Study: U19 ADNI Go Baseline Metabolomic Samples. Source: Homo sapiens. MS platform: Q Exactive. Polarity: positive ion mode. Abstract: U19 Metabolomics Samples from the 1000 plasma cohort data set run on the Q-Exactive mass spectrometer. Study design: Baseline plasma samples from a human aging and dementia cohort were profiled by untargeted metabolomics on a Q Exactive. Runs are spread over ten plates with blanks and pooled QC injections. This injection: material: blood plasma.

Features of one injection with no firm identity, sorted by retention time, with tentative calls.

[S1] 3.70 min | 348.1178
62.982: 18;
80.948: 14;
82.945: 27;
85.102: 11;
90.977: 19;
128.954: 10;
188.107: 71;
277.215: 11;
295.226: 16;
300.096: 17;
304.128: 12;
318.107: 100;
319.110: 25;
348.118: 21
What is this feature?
Mass differences fit CH2O to 318.107, CO2 to 304.128. No formula scored well. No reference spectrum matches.

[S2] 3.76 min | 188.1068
59.050: 3 [C3H7O+ loss of C9H7N];
62.982: 6;
70.066: 2 [C4H8N+ loss of C8H6O];
72.081: 3 [C4H10N+ loss of C8H4O];
79.092: 2;
98.097: 2;
100.112: 2;
147.025: 3;
148.018: 3;
149.023: 4;
159.067: 17 [C10H9NO+•];
160.075: 8 [C10H10NO+ loss of C2H4];
166.029: 3;
188.107: 100 [precursor]
Identity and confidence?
C12H14NO+; most likely C12H13NO as [M+H]+. No structure assigned. Confidence 0.85.
Possible structures for C12H13NO [M+H]+ (probability): 11% 2-ethoxynaphthalen-1-amine, CCOc1ccc2ccccc2c1N; 3% 5-ethoxy-4-methylquinoline, CCOc1cccc2nccc(C)c12; 86% something else

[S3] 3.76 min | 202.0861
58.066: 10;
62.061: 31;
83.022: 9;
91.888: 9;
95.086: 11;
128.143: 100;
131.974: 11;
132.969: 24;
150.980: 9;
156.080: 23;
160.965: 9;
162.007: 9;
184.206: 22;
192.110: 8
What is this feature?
Mass differences fit CH2O2 to 156.080. Fragments with one fitting formula: 156.080 C11H10N+, 95.086 C7H11+. No formula scored well. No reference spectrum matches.

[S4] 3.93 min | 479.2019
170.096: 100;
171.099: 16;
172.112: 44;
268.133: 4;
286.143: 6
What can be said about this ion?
Fragments with one fitting formula: 172.112 C12H14N+, 170.096 C12H12N+. No formula scored well. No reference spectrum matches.

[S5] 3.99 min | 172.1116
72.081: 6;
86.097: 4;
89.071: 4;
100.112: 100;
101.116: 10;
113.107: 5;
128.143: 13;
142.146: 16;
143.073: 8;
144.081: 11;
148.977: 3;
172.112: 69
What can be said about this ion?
C12H14N+; most likely C12H13N as [M+H]+. No structure assigned.

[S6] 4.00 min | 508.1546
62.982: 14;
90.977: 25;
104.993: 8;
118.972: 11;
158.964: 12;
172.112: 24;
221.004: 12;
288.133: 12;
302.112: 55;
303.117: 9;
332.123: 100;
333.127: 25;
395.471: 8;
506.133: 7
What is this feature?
Mass differences fit C6H8O6 to 332.123. Fragments with one fitting formula: 172.112 C12H14N+. No formula scored well. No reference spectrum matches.

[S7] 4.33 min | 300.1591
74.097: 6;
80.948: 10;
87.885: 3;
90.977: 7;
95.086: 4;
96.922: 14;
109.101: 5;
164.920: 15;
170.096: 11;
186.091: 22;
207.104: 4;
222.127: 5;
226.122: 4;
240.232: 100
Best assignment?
Ion formula C18H22NO3+; adduct and structure open. Another ion of the same compound would help confirm this. Some main peaks are unassigned, so the spectrum may be mixed.

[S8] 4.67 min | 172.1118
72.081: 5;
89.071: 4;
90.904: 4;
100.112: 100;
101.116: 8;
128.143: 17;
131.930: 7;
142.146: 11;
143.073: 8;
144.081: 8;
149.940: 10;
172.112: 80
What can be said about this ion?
Ion formula C12H14N+; adduct and structure open.
